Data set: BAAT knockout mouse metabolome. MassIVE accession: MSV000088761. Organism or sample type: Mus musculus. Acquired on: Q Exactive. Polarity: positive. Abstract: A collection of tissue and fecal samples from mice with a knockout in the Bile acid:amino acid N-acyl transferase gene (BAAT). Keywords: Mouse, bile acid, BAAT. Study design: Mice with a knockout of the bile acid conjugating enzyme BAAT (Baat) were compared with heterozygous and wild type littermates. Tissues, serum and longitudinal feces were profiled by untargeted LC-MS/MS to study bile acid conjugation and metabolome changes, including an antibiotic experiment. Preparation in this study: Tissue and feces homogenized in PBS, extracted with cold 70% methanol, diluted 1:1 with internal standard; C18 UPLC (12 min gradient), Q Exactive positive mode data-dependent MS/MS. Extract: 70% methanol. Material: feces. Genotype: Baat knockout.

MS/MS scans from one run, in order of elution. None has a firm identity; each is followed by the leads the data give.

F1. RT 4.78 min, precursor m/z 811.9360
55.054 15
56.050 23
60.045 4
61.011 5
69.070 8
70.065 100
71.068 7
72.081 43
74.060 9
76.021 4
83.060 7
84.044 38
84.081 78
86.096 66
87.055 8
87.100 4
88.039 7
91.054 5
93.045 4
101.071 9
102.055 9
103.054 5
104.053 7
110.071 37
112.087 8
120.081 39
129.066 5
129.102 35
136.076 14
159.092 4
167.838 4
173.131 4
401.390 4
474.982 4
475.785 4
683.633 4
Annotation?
By mass alone: 136.076 C8H10NO+, 112.087 C5H10N3+, 110.071 C5H8N3+, 103.054 C8H7+, 102.055 C4H8NO2+, 101.071 C4H9N2O+, 91.054 C7H7+, 88.039 C3H6NO2+, 87.055 C3H7N2O+, 86.096 C5H12N+, 84.081 C5H10N+, 84.044 C4H6NO+, 83.060 C4H7N2+, 74.060 C3H8NO+, 72.081 C4H10N+, 70.065 C4H8N+, 69.070 C5H9+, 56.050 C3H6N+, 55.054 C4H7+. Possible markers: 110.071 (histidine immonium), 86.096 (leucine or isoleucine immonium), 84.081 (lysine or pipecolate immonium).

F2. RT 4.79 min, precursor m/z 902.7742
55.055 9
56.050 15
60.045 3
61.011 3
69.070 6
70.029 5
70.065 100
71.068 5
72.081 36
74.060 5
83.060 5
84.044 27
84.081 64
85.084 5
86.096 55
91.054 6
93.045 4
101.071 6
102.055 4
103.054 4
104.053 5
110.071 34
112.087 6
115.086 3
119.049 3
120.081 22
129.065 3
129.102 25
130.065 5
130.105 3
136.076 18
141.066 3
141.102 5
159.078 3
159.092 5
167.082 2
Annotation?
By mass alone: 159.092 C10H11N2+, 141.102 C7H13N2O+, 136.076 C8H10NO+, 130.065 C9H8N+, 112.087 C5H10N3+, 110.071 C5H8N3+, 101.071 C4H9N2O+, 91.054 C7H7+, 86.096 C5H12N+, 84.081 C5H10N+, 84.044 C4H6NO+, 83.060 C4H7N2+, 74.060 C3H8NO+, 72.081 C4H10N+, 70.065 C4H8N+, 69.070 C5H9+, 56.050 C3H6N+, 55.055 C4H7+. Possible markers: 136.076 (tyrosine immonium), 110.071 (histidine immonium), 86.096 (leucine or isoleucine immonium).

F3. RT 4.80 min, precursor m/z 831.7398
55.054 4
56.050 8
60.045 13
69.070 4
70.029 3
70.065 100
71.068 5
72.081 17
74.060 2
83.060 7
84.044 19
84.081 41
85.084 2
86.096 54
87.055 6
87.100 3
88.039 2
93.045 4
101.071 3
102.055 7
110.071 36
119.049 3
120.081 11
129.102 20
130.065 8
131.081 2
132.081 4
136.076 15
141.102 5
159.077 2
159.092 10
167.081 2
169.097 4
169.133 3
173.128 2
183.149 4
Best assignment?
By mass alone: 159.092 C10H11N2+, 136.076 C8H10NO+, 130.065 C9H8N+, 110.071 C5H8N3+, 102.055 C4H8NO2+, 87.055 C3H7N2O+, 86.096 C5H12N+, 84.081 C5H10N+, 84.044 C4H6NO+, 83.060 C4H7N2+, 72.081 C4H10N+, 70.065 C4H8N+, 60.045 C2H6NO+, 56.050 C3H6N+. Possible markers: 110.071 (histidine immonium), 86.096 (leucine or isoleucine immonium), 84.081 (lysine or pipecolate immonium).

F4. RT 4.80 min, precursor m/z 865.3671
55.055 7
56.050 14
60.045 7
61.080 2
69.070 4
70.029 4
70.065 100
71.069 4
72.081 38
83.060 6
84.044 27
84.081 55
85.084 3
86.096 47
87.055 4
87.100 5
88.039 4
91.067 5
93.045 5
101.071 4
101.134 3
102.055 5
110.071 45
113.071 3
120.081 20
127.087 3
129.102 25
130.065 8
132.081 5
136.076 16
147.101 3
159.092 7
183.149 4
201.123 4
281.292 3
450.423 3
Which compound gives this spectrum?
By mass alone: 136.076 C8H10NO+, 130.065 C9H8N+, 110.071 C5H8N3+, 93.045 C5H5N2+, 86.096 C5H12N+, 84.081 C5H10N+, 84.044 C4H6NO+, 83.060 C4H7N2+, 72.081 C4H10N+, 70.065 C4H8N+, 60.045 C2H6NO+, 56.050 C3H6N+, 55.055 C4H7+. Possible markers: 136.076 (tyrosine immonium), 110.071 (histidine immonium), 86.096 (leucine or isoleucine immonium).

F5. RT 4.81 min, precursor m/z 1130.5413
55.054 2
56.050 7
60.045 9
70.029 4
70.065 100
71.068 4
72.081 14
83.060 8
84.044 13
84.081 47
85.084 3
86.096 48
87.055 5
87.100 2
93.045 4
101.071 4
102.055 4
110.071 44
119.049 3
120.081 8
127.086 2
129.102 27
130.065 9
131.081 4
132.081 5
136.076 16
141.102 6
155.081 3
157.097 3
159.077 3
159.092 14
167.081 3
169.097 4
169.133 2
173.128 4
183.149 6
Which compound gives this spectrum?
By mass alone: 159.092 C10H11N2+, 141.102 C7H13N2O+, 136.076 C8H10NO+, 132.081 C9H10N+, 130.065 C9H8N+, 110.071 C5H8N3+, 86.096 C5H12N+, 84.081 C5H10N+, 84.044 C4H6NO+, 83.060 C4H7N2+, 72.081 C4H10N+, 70.065 C4H8N+, 60.045 C2H6NO+, 56.050 C3H6N+. Possible markers: 136.076 (tyrosine immonium), 110.071 (histidine immonium), 86.096 (leucine or isoleucine immonium).

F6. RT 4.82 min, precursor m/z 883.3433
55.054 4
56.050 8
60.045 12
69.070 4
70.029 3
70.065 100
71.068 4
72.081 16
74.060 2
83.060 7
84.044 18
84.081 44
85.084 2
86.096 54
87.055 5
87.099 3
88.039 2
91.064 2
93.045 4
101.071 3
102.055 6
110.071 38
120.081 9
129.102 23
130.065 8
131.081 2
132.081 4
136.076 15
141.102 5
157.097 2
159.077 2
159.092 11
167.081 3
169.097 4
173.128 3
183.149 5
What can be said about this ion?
By mass alone: 159.092 C10H11N2+, 141.102 C7H13N2O+, 136.076 C8H10NO+, 130.065 C9H8N+, 110.071 C5H8N3+, 102.055 C4H8NO2+, 87.055 C3H7N2O+, 86.096 C5H12N+, 84.081 C5H10N+, 84.044 C4H6NO+, 83.060 C4H7N2+, 72.081 C4H10N+, 70.065 C4H8N+, 60.045 C2H6NO+, 56.050 C3H6N+. Possible markers: 110.071 (histidine immonium), 86.096 (leucine or isoleucine immonium), 84.081 (lysine or pipecolate immonium).

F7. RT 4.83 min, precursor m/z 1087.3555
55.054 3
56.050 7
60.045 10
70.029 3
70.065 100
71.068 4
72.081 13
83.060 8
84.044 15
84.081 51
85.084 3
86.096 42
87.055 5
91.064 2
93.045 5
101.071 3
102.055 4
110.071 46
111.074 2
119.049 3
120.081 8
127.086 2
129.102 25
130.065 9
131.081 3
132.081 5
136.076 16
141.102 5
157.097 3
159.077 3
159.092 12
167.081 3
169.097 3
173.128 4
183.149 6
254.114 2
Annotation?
By mass alone: 159.092 C10H11N2+, 136.076 C8H10NO+, 130.065 C9H8N+, 110.071 C5H8N3+, 87.055 C3H7N2O+, 86.096 C5H12N+, 84.081 C5H10N+, 84.044 C4H6NO+, 83.060 C4H7N2+, 72.081 C4H10N+, 70.065 C4H8N+, 60.045 C2H6NO+, 56.050 C3H6N+. Possible markers: 136.076 (tyrosine immonium), 110.071 (histidine immonium), 86.096 (leucine or isoleucine immonium).

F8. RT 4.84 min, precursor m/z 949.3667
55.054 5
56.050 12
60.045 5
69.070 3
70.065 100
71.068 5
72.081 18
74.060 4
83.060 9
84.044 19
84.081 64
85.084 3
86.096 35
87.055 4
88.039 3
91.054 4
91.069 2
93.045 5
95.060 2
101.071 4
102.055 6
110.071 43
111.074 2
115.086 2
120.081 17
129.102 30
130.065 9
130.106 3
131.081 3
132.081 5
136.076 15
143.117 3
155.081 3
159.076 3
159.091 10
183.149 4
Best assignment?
By mass alone: 159.091 C10H11N2+, 136.076 C8H10NO+, 132.081 C9H10N+, 130.065 C9H8N+, 110.071 C5H8N3+, 102.055 C4H8NO2+, 86.096 C5H12N+, 84.081 C5H10N+, 84.044 C4H6NO+, 83.060 C4H7N2+, 72.081 C4H10N+, 70.065 C4H8N+, 56.050 C3H6N+, 55.054 C4H7+. Possible markers: 110.071 (histidine immonium), 86.096 (leucine or isoleucine immonium), 84.081 (lysine or pipecolate immonium).

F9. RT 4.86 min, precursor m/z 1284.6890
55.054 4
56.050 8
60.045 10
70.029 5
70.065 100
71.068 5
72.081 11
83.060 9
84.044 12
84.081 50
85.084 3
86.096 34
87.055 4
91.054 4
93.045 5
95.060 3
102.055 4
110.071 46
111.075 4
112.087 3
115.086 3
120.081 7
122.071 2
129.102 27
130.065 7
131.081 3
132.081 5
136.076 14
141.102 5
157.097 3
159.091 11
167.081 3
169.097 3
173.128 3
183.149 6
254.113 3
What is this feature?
By mass alone: 159.091 C10H11N2+, 141.102 C7H13N2O+, 136.076 C8H10NO+, 132.081 C9H10N+, 130.065 C9H8N+, 110.071 C5H8N3+, 93.045 C5H5N2+, 86.096 C5H12N+, 84.081 C5H10N+, 84.044 C4H6NO+, 83.060 C4H7N2+, 72.081 C4H10N+, 70.065 C4H8N+, 60.045 C2H6NO+, 56.050 C3H6N+. Possible markers: 110.071 (histidine immonium), 86.096 (leucine or isoleucine immonium), 84.081 (lysine or pipecolate immonium).

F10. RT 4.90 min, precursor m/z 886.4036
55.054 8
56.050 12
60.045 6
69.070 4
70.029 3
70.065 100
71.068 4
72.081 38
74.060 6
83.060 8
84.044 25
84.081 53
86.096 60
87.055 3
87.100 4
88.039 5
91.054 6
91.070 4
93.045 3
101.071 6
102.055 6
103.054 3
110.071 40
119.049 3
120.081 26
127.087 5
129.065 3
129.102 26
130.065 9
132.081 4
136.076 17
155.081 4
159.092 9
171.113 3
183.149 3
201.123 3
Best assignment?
By mass alone: 159.092 C10H11N2+, 136.076 C8H10NO+, 130.065 C9H8N+, 110.071 C5H8N3+, 102.055 C4H8NO2+, 101.071 C4H9N2O+, 91.054 C7H7+, 86.096 C5H12N+, 84.081 C5H10N+, 84.044 C4H6NO+, 83.060 C4H7N2+, 74.060 C3H8NO+, 72.081 C4H10N+, 70.065 C4H8N+, 60.045 C2H6NO+, 56.050 C3H6N+, 55.054 C4H7+. Possible markers: 136.076 (tyrosine immonium), 110.071 (histidine immonium), 86.096 (leucine or isoleucine immonium).

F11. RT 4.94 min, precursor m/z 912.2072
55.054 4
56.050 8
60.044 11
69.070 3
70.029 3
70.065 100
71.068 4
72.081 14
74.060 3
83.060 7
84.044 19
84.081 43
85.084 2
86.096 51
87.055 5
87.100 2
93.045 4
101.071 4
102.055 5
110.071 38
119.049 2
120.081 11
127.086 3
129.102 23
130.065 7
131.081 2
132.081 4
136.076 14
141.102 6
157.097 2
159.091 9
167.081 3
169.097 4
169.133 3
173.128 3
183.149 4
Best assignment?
By mass alone: 159.091 C10H11N2+, 141.102 C7H13N2O+, 136.076 C8H10NO+, 130.065 C9H8N+, 110.071 C5H8N3+, 86.096 C5H12N+, 84.081 C5H10N+, 84.044 C4H6NO+, 83.060 C4H7N2+, 72.081 C4H10N+, 70.065 C4H8N+, 60.044 C2H6NO+, 56.050 C3H6N+. Possible markers: 110.071 (histidine immonium), 86.096 (leucine or isoleucine immonium), 84.081 (lysine or pipecolate immonium).

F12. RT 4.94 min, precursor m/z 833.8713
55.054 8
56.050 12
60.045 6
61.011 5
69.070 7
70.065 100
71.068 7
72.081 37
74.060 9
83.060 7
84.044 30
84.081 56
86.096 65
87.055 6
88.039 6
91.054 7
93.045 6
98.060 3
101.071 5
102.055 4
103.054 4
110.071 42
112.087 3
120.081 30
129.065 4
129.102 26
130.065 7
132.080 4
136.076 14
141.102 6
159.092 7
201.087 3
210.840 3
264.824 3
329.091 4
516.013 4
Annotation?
By mass alone: 159.092 C10H11N2+, 141.102 C7H13N2O+, 136.076 C8H10NO+, 130.065 C9H8N+, 110.071 C5H8N3+, 101.071 C4H9N2O+, 93.045 C5H5N2+, 91.054 C7H7+, 88.039 C3H6NO2+, 87.055 C3H7N2O+, 86.096 C5H12N+, 84.081 C5H10N+, 84.044 C4H6NO+, 83.060 C4H7N2+, 74.060 C3H8NO+, 72.081 C4H10N+, 70.065 C4H8N+, 69.070 C5H9+, 60.045 C2H6NO+, 56.050 C3H6N+, 55.054 C4H7+. Possible markers: 110.071 (histidine immonium), 86.096 (leucine or isoleucine immonium), 84.081 (lysine or pipecolate immonium).

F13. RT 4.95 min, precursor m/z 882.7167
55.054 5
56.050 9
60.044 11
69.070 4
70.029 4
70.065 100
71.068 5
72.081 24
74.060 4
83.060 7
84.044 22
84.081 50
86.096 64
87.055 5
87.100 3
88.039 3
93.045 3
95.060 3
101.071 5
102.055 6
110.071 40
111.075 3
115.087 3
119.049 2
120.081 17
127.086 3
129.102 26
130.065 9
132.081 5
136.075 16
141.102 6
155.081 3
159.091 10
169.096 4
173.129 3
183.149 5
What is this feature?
By mass alone: 159.091 C10H11N2+, 141.102 C7H13N2O+, 136.075 C8H10NO+, 132.081 C9H10N+, 130.065 C9H8N+, 110.071 C5H8N3+, 102.055 C4H8NO2+, 101.071 C4H9N2O+, 87.055 C3H7N2O+, 86.096 C5H12N+, 84.081 C5H10N+, 84.044 C4H6NO+, 83.060 C4H7N2+, 72.081 C4H10N+, 70.065 C4H8N+, 60.044 C2H6NO+, 56.050 C3H6N+, 55.054 C4H7+. Possible markers: 136.075 (tyrosine immonium), 110.071 (histidine immonium), 86.096 (leucine or isoleucine immonium).

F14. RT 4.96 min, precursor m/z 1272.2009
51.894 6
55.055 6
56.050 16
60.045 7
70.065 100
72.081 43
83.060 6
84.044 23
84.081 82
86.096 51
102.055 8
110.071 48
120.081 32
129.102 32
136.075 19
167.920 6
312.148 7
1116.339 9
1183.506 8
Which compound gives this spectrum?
By mass alone: 136.075 C8H10NO+, 110.071 C5H8N3+, 102.055 C4H8NO2+, 86.096 C5H12N+, 84.081 C5H10N+, 84.044 C4H6NO+, 83.060 C4H7N2+, 72.081 C4H10N+, 70.065 C4H8N+, 60.045 C2H6NO+, 56.050 C3H6N+, 55.055 C4H7+. Possible markers: 136.075 (tyrosine immonium), 110.071 (histidine immonium), 86.096 (leucine or isoleucine immonium).

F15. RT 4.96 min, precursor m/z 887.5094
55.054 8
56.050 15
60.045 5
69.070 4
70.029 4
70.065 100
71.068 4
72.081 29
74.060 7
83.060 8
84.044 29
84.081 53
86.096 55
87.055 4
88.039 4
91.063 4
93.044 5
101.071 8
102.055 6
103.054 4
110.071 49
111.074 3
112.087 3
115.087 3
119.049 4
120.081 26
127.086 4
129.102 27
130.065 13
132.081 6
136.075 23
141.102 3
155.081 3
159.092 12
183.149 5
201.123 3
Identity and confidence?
By mass alone: 159.092 C10H11N2+, 136.075 C8H10NO+, 132.081 C9H10N+, 130.065 C9H8N+, 110.071 C5H8N3+, 102.055 C4H8NO2+, 101.071 C4H9N2O+, 86.096 C5H12N+, 84.081 C5H10N+, 84.044 C4H6NO+, 83.060 C4H7N2+, 74.060 C3H8NO+, 72.081 C4H10N+, 70.065 C4H8N+, 60.045 C2H6NO+, 56.050 C3H6N+, 55.054 C4H7+. Possible markers: 136.075 (tyrosine immonium), 110.071 (histidine immonium), 86.096 (leucine or isoleucine immonium).

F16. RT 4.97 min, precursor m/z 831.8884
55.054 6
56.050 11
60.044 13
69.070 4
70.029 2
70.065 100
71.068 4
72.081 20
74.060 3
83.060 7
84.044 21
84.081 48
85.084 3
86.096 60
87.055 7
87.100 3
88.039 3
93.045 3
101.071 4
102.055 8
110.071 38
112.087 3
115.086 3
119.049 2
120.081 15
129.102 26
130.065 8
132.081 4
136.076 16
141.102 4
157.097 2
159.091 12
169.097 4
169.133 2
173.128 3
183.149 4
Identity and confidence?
By mass alone: 159.091 C10H11N2+, 136.076 C8H10NO+, 130.065 C9H8N+, 110.071 C5H8N3+, 102.055 C4H8NO2+, 87.055 C3H7N2O+, 86.096 C5H12N+, 84.081 C5H10N+, 84.044 C4H6NO+, 83.060 C4H7N2+, 72.081 C4H10N+, 70.065 C4H8N+, 60.044 C2H6NO+, 56.050 C3H6N+, 55.054 C4H7+. Possible markers: 136.076 (tyrosine immonium), 110.071 (histidine immonium), 86.096 (leucine or isoleucine immonium).
